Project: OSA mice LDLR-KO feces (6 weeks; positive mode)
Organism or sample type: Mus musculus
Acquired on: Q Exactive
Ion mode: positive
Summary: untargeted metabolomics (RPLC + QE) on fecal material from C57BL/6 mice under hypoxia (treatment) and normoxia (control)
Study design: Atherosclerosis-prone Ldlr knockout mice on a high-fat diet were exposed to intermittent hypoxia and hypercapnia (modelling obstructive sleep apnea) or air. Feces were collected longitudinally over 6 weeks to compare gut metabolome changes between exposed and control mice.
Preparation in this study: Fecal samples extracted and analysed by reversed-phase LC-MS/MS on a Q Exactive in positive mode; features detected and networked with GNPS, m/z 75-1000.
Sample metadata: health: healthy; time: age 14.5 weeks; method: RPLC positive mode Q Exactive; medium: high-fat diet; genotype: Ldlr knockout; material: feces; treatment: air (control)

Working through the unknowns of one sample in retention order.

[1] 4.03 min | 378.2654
81.070 : 15 = C6H9+ | 95.086 : 15 = C7H11+ | 107.086 : 14 = C8H11+ | 109.101 : 11 = C8H13+ | 121.065 : 11 = C8H9O+ | 126.022 : 18 | 139.051 : 13 | 251.179 : 27 = C19H23+ | 269.189 : 63 = C19H25O+ | 270.193 : 17 | 297.184 : 100 = C20H25O2+ loss of C2H11NO2 | 298.187 : 26 | 315.195 : 99 = C20H27O3+ loss of C2H9NO | 316.198 : 26
Call: Likely formula C22H32O4 ([M+NH4]+, ion C22H36NO4+). Class: Prenol lipids.

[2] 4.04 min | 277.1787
95.085 : 11 = C7H11+ | 97.065 : 11 = C6H9O+ | 105.070 : 11 = C8H9+ | 109.065 : 26 = C7H9O+ | 121.101 : 34 = C9H13+ | 123.080 : 51 = C8H11O+ | 139.112 : 11 = C9H15O+ | 165.091 : 57 = C10H13O2+ | 173.133 : 11 = C13H17+ | 213.164 : 21 = C16H21+ loss of CH2O2 + H2O | 231.174 : 57 = C16H23O+ loss of CH2O2 | 232.178 : 11 | 233.132 : 12 | 277.179 : 100 = C17H25O3+ (precursor)
Call: [M+H]+ of C17H24O3; best candidate, uncertain: 13-Keto-8(14)-Podocarpen-18-oic acid, CC1(C(=O)O)CCCC2(C)C3CCC(=O)C=C3CCC12.
Ranked candidates for C17H24O3 [M+H]+: 13-Keto-8(14)-Podocarpen-18-oic acid, CC1(C(=O)O)CCCC2(C)C3CCC(=O)C=C3CCC12 (61%); something else (39%)

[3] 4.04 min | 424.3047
159.117 : 15 = C12H15+ | 235.148 : 15 | 245.153 : 18 | 253.158 : 16 | 271.169 : 27 | 317.226 : 18 | 335.236 : 46 = C24H31O+ loss of H11NO4 | 353.247 : 100 = C24H33O2+ loss of H9NO3 | 354.251 : 29 | 355.263 : 51 | 371.258 : 46 = C24H35O3+ loss of 2 H2O + NH3 | 372.261 : 13 | 373.273 : 24 | 389.269 : 25 = C24H37O4+ loss of H2O + NH3
Call: [M+NH4]+ of C24H38O5; a weak lead is 3-alpha-7-beta-12-keto, CC(CCC(=O)O)C1CCC2C3C(O)CC4CC(O)CCC4(C)C3CC(=O)C12C or something close to it. Class: Steroids and steroid derivatives.
Ranked candidates for C24H38O5 [M+NH4]+: 3-alpha-7-beta-12-keto, CC(CCC(=O)O)C1CCC2C3C(O)CC4CC(O)CCC4(C)C3CC(=O)C12C (15%); CC(CCC(=O)O)C1CCC2C3C(O)C(=O)C4CC(O)CCC4(C)C3CCC12C (8%); CC(CCC(=O)O)C1CCC2C3CCC4CC(O)CCC4(C)C3CC(=O)OC12C (6%); CC(CCC(=O)O)C1CCC2C3C(O)CC4CC(O)CCC4(C)C3C(=O)CC12C (4%); 3alpha,12beta-Dihydroxy-11-oxo-5beta-cholan-24-oic Acid, CC(CCC(=O)O)C1CCC2C3CCC4CC(O)CCC4(C)C3C(=O)C(O)C12C (4%); something else (63%)

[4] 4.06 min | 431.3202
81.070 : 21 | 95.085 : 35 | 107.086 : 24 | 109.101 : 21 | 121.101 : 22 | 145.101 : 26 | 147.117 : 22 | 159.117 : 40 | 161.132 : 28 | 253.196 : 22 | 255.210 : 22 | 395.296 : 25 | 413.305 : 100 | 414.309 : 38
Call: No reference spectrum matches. No confident formula. Fragments with one fitting formula: 161.132 C12H17+, 159.117 C12H15+, 147.117 C11H15+, 145.101 C11H13+, 121.101 C9H13+, 109.101 C8H13+, 107.086 C8H11+, 95.085 C7H11+, 81.070 C6H9+.

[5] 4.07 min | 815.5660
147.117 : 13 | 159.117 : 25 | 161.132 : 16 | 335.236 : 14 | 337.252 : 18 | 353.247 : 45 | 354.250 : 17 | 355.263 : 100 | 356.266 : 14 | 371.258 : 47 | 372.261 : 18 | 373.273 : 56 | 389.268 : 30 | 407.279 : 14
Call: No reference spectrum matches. No confident formula. Fragments with one fitting formula: 161.132 C12H17+, 159.117 C12H15+, 147.117 C11H15+.

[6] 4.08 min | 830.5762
213.164 : 9 = C16H21+ | 231.174 : 8 = C16H23O+ | 245.153 : 8 = C16H21O2+ | 307.241 : 7 = C23H31+ | 325.252 : 13 = C23H33O+ | 335.236 : 17 = C24H31O+ | 353.247 : 85 = C24H33O2+ | 354.251 : 20 | 371.258 : 100 = C24H35O3+ | 372.261 : 26 | 389.268 : 94 = C24H37O4+ | 390.272 : 23 | 407.279 : 95 = C24H39O5+ | 408.282 : 24
Call: [2M+NH4]+ of C24H38O5; best candidate, uncertain: 3-alpha-7-beta-12-keto, CC(CCC(=O)O)C1CCC2C3C(O)CC4CC(O)CCC4(C)C3CC(=O)C12C. Class: Steroids and steroid derivatives. Another ion of the same compound would help confirm this.

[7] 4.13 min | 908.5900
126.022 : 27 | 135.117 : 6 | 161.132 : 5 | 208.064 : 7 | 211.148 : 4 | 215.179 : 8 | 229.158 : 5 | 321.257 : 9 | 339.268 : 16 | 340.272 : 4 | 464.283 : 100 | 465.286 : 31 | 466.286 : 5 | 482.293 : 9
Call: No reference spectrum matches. No confident formula. Fragments with one fitting formula: 161.132 C12H17+, 135.117 C10H15+.

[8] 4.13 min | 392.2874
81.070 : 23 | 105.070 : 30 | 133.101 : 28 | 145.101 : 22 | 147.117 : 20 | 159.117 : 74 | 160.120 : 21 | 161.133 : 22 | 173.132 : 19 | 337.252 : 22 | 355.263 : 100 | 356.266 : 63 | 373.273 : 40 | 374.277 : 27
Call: Likely formula C24H38O4 ([M+H]+, ion C24H39O4+). The selected precursor is its M+1 isotope peak.

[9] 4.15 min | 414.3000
81.070 : 26 = C6H9+ | 95.085 : 25 = C7H11+ | 105.070 : 23 = C8H9+ | 107.086 : 23 = C8H11+ | 133.101 : 24 = C10H13+ | 135.117 : 23 = C10H15+ | 145.101 : 25 = C11H13+ | 147.117 : 38 = C11H15+ | 159.117 : 58 = C12H15+ | 161.132 : 31 = C12H17+ | 230.121 : 34 | 290.102 : 27 | 355.263 : 100 = C24H35O2+ loss of C2H5NO | 356.266 : 32
Call: [M+H-2H2O]+ of C26H43NO5; a weak lead is Glycoursodeoxycholic acid, CC(CCC(=O)NCC(=O)O)C1CCC2C3C(O)CC4CC(O)CCC4(C)C3CCC12C or something close to it.
Ranked candidates: Glycoursodeoxycholic acid, CC(CCC(=O)NCC(=O)O)C1CCC2C3C(O)CC4CC(O)CCC4(C)C3CCC12C as [M+H-2H2O]+ (20%); Glycohyodeoxycholic acid, CC(CCC(=O)NCC(=O)O)C1CCC2C3CC(O)C4CC(O)CCC4(C)C3CCC12C as [M+H-2H2O]+ (8%); CC(CCC(=O)O)C1CCC2C3C(O)CC4CC(OC(=O)CN)CCC4(C)C3CCC12C as [M+H-2H2O]+ (7%); CC(CCC(=O)NCC(=O)O)C1CCC2C3CC=C4CC(O)CCC4(C)C3CCC12C as [M+H-H2O]+ (4%); something else (61%)

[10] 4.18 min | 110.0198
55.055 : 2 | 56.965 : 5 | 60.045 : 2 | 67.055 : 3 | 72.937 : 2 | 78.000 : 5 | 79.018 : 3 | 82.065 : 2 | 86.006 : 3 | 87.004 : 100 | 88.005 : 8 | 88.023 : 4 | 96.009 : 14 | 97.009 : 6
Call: Likely magnesium adduct ion: MgC2H4N3O+. A better scan would help confirm this.

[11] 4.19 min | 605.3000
148.076 : 24 = C9H10NO+ | 166.086 : 100 = C9H12NO2+ | 167.090 : 11 | 168.103 : 4 | 229.133 : 18 = C14H17N2O+ | 271.144 : 12 = C16H19N2O2+ | 273.123 : 5 = C15H17N2O3+ | 273.159 : 5 = C16H21N2O2+ | 289.154 : 88 = C16H21N2O3+ | 290.157 : 15 | 291.170 : 17 = C16H23N2O3+ | 292.173 : 4 | 299.138 : 4 = C17H19N2O3+ | 468.213 : 5 = C25H30N3O6+
Call: Likely formula C33H40N4O7 ([M+H]+, ion C33H41N4O7+).

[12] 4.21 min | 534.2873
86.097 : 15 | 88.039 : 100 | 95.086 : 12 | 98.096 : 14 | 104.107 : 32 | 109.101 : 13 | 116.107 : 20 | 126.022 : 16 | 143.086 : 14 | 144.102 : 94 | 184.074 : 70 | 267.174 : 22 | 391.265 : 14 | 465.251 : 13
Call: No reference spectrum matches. No confident formula. Fragments with one fitting formula: 143.086 C11H11+, 109.101 C8H13+, 104.107 C5H14NO+, 98.096 C6H12N+, 95.086 C7H11+, 88.039 C3H6NO2+, 86.097 C5H12N+. Possible markers: 104.107 (choline).

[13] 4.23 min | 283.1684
105.070 : 6 = C8H9+ | 117.070 : 10 = C9H9+ | 131.086 : 16 = C10H11+ | 133.066 : 3 | 145.101 : 18 = C11H13+ | 151.075 : 21 = C9H11O2+ | 157.101 : 4 = C12H13+ | 159.117 : 11 = C12H15+ | 214.111 : 6 | 223.117 : 13 | 232.122 : 8 | 241.131 : 4 | 268.146 : 3 = C18H20O2+• | 283.168 : 100 = C19H23O2+ (precursor)
Call: Best ion formula, uncertain: C19H23O2+.

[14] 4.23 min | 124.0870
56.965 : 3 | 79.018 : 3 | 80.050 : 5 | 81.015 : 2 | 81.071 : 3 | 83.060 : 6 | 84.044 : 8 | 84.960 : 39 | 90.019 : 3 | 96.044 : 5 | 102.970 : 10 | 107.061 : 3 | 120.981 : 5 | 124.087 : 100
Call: Best ion formula, uncertain: C6H10N3+. This spectrum alone may not be enough to confirm it.

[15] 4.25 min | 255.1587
57.070 : 10 = C4H9+ | 95.087 : 6 = C7H11+ | 109.101 : 17 = C8H13+ | 125.096 : 4 = C8H13O+ | 135.081 : 4 | 137.096 : 6 = C9H13O+ | 139.076 : 12 = C8H11O2+ | 149.133 : 11 = C11H17+ | 151.148 : 11 = C11H19+ | 167.143 : 8 = C11H19O+ loss of C3H4O3 | 191.143 : 5 = C13H19O+ loss of CH2O2 + H2O | 193.162 : 4 | 195.138 : 100 = C12H19O2+ loss of C2H4O2 | 196.142 : 18
Call: Likely formula C14H22O4 ([M+H]+, ion C14H23O4+).
